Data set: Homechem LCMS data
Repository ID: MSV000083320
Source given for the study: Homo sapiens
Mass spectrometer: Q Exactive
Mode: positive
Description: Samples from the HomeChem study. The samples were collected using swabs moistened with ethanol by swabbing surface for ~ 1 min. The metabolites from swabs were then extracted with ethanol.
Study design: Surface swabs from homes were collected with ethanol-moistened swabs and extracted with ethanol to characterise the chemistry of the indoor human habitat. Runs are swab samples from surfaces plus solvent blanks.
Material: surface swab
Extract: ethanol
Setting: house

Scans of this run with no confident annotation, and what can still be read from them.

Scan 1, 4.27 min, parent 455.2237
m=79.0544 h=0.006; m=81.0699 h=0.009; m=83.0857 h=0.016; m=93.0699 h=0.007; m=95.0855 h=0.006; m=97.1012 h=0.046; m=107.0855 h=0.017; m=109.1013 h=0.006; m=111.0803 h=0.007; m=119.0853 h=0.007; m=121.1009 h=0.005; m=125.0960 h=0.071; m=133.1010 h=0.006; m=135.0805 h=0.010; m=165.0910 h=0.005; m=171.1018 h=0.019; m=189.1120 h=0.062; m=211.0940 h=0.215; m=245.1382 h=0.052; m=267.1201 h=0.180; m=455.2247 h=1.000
Best ion formula, uncertain: C21H36NaO9+.

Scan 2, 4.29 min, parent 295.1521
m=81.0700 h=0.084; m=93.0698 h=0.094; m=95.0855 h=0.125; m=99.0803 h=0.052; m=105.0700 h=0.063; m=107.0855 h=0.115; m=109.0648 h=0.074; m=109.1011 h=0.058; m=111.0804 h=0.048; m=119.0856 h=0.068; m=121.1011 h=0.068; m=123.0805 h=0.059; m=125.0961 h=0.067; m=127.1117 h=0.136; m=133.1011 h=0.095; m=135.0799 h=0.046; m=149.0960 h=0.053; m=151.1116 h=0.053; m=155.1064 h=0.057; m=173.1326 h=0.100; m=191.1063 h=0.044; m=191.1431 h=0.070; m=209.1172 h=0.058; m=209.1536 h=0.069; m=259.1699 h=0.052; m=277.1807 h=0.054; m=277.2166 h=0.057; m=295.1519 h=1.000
Best ion formula, uncertain: C14H24NaO5+. This ion alone may not settle the call. Estimated probability 0.85.

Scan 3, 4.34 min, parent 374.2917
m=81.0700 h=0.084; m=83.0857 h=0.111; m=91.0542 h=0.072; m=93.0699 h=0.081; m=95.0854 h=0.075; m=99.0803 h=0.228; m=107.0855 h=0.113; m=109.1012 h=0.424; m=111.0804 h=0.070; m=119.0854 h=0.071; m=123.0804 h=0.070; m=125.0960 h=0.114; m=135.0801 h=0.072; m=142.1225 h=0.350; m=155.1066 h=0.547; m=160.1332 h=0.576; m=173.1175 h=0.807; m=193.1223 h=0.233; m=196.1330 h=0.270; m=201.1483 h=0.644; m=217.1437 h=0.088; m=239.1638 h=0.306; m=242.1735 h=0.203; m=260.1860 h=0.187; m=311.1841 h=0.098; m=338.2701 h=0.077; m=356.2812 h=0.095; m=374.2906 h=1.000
Losses from the precursor: H2O to 356.2812. Best ion formula, uncertain: C20H40NO5+. Estimated probability 0.79.

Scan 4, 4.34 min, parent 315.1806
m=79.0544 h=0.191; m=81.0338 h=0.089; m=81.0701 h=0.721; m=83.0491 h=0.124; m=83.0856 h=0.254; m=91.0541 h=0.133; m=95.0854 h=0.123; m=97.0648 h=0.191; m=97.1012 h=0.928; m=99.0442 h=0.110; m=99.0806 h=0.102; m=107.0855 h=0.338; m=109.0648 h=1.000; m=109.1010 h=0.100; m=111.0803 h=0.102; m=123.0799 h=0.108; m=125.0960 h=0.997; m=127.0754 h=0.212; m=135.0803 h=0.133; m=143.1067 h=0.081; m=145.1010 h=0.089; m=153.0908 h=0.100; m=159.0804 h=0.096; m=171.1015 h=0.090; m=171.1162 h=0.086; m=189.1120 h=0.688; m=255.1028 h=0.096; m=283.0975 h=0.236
C16H27O6+; most likely C16H26O6 as [M+H]+. No structure assigned. Estimated probability 0.83.

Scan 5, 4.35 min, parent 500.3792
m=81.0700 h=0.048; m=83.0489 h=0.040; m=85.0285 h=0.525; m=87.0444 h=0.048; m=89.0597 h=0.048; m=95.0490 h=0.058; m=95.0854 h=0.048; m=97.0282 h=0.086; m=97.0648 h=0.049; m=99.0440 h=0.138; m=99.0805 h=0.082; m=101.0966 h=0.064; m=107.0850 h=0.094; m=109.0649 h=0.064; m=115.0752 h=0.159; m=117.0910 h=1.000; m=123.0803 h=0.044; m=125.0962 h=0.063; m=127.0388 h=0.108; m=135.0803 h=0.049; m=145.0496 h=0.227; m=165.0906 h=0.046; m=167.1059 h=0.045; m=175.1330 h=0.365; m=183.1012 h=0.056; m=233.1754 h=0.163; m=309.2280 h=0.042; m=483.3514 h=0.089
Tentatively PPG (8), CC(O)COC(C)COC(C)COC(C)COC(C)COC(C)COC(C)COC(C)CO or a related isomer (C24H50O9, [M+NH4]+). Class: Organooxygen compounds. Estimated probability 0.54.
Candidates for C24H50O9 [M+NH4]+, with the chance of each: PPG (8), CC(O)COC(C)COC(C)COC(C)COC(C)COC(C)COC(C)COC(C)CO (18%) | OCCCOCCCOCCCOCCCOCCCOCCCOCCCOCCCO (4%) | not listed (78%)

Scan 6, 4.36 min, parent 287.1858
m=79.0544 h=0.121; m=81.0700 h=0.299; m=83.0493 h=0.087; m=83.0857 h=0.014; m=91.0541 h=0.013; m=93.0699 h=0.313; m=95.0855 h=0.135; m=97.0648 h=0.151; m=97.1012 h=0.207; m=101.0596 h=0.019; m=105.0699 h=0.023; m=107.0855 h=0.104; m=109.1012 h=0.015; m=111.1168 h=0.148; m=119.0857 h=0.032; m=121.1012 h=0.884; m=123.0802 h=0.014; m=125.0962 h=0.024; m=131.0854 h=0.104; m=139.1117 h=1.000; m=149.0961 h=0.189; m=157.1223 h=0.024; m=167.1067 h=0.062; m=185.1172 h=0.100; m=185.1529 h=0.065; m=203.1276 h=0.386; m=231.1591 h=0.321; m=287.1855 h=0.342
C15H27O5+; most likely C15H26O5 as [M+H]+. No structure assigned. Estimated probability 0.85.

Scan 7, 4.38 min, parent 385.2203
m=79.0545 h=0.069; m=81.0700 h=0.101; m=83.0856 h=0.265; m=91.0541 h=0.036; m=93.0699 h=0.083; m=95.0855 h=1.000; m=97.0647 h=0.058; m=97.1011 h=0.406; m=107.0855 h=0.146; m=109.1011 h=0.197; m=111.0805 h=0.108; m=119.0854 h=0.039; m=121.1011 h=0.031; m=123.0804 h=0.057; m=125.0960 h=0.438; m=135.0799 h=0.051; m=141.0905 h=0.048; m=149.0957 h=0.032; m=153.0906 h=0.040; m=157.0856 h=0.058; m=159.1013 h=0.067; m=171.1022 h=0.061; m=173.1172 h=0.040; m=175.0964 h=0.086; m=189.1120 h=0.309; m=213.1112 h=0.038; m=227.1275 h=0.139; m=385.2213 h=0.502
Best ion formula, uncertain: C20H33O7+. This ion alone may not settle the call. Estimated probability 0.55.

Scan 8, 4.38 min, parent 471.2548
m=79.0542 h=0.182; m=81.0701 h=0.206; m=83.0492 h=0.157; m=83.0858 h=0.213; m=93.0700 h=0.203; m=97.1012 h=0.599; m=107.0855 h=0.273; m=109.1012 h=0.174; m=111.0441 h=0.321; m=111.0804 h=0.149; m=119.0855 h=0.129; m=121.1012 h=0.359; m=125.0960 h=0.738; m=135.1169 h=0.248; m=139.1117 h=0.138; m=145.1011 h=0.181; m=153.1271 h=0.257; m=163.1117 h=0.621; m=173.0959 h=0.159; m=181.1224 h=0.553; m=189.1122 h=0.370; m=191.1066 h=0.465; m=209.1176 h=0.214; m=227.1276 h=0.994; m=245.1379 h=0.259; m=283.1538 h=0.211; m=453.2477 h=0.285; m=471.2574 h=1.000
Fragments with one fitting formula: 163.1117 C11H15O+, 153.1271 C10H17O+, 135.1169 C10H15+, 121.1012 C9H13+, 111.0441 C6H7O2+, 107.0855 C8H11+, 97.1012 C7H13+, 83.0858 C6H11+. Formula candidates: C31H35O4+ (score 0.25, explains 87%).

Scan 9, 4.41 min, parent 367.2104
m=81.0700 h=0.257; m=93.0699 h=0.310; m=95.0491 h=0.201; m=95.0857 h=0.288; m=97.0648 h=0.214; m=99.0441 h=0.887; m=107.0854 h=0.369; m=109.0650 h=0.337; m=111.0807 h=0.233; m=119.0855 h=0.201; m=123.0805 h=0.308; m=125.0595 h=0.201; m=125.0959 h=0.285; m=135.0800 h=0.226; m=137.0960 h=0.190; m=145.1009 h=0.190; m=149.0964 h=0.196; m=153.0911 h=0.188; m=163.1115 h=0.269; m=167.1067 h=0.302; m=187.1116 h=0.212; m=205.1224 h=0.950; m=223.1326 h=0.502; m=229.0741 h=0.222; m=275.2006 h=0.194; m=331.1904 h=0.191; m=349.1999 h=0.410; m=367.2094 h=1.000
Losses from the precursor: H2O to 349.1999. C20H31O6+; most likely C20H30O6 as [M+H]+. No structure assigned. Estimated probability 0.79.

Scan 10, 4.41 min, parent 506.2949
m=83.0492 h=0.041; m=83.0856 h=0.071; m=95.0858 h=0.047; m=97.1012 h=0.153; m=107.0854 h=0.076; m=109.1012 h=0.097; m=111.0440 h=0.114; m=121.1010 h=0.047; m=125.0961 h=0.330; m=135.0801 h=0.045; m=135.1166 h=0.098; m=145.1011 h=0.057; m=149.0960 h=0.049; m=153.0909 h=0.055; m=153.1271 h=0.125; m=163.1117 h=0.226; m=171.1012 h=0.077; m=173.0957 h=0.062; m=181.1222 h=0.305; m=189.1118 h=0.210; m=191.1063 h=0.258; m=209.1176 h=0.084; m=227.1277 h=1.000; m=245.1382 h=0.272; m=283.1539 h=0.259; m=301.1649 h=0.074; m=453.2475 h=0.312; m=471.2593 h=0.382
C24H44NO10+; most likely C24H40O10 as [M+NH4]+. No structure assigned. Estimated probability 0.88.

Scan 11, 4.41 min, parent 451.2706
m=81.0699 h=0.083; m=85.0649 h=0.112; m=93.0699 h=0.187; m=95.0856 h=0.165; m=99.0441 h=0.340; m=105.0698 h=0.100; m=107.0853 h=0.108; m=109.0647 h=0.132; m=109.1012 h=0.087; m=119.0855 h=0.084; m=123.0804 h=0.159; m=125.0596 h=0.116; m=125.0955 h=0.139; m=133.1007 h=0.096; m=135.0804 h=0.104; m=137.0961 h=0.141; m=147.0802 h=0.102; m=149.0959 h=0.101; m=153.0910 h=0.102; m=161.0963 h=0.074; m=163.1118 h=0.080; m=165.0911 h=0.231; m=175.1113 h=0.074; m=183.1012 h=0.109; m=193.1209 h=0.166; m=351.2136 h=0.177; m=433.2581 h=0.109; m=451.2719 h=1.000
Fragments with one fitting formula: 137.0961 C9H13O+, 125.0596 C7H9O2+, 123.0804 C8H11O+, 109.0647 C7H9O+, 99.0441 C5H7O2+, 95.0856 C7H11+, 93.0699 C7H9+, 85.0649 C5H9O+. Formula candidates: C26H35N4O3+ (score 0.58, explains 94%); C25H39O7+ (score 0.42, explains 89%). Top candidate: [M+H]+ of C26H34N4O3. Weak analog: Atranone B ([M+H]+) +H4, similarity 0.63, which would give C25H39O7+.

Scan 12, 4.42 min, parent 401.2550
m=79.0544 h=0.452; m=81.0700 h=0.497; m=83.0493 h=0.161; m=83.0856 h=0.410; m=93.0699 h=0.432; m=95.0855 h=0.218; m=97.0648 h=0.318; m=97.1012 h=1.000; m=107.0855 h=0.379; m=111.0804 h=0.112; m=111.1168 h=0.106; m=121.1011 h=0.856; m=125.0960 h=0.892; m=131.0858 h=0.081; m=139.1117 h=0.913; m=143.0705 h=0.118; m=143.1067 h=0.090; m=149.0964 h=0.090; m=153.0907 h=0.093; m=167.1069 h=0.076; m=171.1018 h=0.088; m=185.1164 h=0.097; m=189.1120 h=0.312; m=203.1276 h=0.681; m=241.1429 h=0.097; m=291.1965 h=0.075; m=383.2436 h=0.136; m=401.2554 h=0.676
Losses from the precursor: H2O to 383.2436. Fragments with one fitting formula: 139.1117 C9H15O+, 121.1011 C9H13+, 107.0855 C8H11+, 97.1012 C7H13+, 93.0699 C7H9+, 83.0856 C6H11+, 81.0700 C6H9+, 79.0544 C6H7+. Formula candidates: C21H37O7+ (score 0.71, explains 97%); C22H33N4O3+ (score 0.23, explains 88%). Top candidate: [M+H]+ of C21H36O7. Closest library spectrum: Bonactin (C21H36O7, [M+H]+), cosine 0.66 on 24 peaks; too weak to name it.

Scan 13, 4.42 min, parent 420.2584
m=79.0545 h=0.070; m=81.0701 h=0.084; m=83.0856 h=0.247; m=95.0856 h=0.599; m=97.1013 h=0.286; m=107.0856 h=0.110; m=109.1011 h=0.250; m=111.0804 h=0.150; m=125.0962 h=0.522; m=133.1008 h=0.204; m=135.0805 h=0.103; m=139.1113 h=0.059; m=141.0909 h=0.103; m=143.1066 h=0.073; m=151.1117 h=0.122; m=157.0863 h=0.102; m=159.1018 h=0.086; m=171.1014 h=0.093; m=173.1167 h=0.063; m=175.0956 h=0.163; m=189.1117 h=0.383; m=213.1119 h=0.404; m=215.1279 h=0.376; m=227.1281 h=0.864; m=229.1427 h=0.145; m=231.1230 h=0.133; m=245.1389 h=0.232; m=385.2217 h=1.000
Losses from the precursor: H2O + NH3 to 385.2217. Best ion formula, uncertain: C20H38NO8+.

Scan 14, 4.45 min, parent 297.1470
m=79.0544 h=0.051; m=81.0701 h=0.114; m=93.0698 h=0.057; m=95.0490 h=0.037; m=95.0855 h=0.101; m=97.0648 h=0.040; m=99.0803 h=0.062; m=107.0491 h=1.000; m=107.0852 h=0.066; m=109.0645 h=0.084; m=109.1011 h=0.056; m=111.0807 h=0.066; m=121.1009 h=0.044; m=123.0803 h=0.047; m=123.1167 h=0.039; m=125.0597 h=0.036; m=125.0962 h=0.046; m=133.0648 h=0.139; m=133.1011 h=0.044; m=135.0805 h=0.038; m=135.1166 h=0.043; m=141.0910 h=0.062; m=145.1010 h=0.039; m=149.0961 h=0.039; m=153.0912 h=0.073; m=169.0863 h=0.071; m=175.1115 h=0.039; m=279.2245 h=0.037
Best ion formula, uncertain: C19H21O3+. Estimated probability 0.66.

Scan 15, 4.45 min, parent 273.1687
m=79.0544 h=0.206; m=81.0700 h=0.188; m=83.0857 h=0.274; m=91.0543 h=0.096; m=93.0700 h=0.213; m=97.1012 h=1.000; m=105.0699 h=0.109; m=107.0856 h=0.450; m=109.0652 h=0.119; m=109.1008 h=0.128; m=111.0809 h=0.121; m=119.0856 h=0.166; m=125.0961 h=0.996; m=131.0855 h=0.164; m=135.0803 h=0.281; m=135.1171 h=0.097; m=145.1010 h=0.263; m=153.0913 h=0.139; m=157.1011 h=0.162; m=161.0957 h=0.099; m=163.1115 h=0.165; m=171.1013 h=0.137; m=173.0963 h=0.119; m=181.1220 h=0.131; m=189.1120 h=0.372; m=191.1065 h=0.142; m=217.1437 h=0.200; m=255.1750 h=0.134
Best ion formula, uncertain: C14H25O5+. Estimated probability 0.64.

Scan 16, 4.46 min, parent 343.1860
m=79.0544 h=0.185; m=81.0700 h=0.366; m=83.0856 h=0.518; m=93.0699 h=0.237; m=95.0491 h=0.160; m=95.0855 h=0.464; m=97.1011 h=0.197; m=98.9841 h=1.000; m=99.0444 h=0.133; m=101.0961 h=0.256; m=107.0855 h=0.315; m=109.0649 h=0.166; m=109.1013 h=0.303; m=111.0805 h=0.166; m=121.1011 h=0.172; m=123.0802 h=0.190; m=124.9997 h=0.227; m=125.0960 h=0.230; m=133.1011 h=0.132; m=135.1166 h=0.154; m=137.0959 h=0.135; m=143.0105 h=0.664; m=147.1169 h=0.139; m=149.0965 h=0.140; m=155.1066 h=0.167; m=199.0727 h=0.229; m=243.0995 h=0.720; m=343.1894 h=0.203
Fragments with one fitting formula: 109.1013 C8H13+, 107.0855 C8H11+, 101.0961 C6H13O+, 97.1011 C7H13+, 95.0855 C7H11+, 93.0699 C7H9+, 83.0856 C6H11+, 81.0700 C6H9+.

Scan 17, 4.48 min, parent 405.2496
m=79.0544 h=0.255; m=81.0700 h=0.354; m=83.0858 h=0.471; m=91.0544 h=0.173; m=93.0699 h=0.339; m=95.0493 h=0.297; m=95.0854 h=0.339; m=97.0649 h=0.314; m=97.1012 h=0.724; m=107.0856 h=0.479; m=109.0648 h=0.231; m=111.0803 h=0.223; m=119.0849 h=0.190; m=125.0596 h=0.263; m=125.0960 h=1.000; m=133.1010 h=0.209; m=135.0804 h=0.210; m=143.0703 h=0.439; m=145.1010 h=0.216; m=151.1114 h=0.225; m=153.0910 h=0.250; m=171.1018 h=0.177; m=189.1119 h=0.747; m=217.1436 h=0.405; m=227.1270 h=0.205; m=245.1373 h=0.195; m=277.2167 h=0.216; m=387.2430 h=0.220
Best ion formula, uncertain: C20H37O8+. A better scan would help confirm this. Estimated probability 0.57.

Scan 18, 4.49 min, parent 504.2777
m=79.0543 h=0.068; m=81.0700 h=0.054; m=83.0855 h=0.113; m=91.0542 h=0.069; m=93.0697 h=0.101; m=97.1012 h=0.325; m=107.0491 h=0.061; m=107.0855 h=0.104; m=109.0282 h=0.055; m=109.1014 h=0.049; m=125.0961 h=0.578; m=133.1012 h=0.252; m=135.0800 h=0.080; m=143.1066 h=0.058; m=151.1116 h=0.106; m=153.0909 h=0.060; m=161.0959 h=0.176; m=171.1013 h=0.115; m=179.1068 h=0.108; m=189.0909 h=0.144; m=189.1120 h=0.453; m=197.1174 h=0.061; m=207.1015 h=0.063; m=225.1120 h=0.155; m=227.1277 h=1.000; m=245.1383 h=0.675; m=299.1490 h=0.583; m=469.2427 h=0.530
Fragments with one fitting formula: 171.1013 C9H15O3+, 151.1116 C10H15O+, 133.1012 C10H13+, 107.0855 C8H11+, 97.1012 C7H13+, 93.0697 C7H9+, 91.0542 C7H7+, 83.0855 C6H11+.

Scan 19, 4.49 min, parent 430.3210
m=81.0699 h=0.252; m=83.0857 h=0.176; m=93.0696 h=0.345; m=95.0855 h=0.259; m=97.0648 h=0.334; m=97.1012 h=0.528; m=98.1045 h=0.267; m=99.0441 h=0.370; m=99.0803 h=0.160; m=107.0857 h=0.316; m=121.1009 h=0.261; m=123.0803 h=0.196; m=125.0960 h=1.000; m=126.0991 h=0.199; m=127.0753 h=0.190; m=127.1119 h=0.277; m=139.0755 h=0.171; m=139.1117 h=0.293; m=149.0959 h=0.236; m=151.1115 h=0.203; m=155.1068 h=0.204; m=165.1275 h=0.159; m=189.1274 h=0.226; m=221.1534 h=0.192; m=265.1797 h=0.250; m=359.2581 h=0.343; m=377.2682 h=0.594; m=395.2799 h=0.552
Fragments with one fitting formula: 139.1117 C9H15O+, 127.1119 C8H15O+, 121.1009 C9H13+, 107.0857 C8H11+, 99.0441 C5H7O2+, 97.1012 C7H13+, 97.0648 C6H9O+, 93.0696 C7H9+.
